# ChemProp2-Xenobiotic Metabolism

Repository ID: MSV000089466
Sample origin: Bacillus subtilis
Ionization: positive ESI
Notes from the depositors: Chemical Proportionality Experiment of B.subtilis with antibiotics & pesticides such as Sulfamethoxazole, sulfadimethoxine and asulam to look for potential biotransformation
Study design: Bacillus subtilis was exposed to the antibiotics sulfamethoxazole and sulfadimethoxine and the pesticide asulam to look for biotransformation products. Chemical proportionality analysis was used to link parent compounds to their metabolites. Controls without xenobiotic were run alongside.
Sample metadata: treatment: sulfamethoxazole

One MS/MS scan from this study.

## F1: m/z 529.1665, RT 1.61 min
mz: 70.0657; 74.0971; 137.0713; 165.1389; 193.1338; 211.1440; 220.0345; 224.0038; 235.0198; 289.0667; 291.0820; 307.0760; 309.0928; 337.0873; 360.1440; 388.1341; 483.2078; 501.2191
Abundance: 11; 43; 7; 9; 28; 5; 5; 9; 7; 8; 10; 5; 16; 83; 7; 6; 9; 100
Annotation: Fragments with one fitting formula: 165.1389 C10H17N2+, 137.0713 C7H9N2O+, 70.0657 C4H8N+. Formula: undetermined. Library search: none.
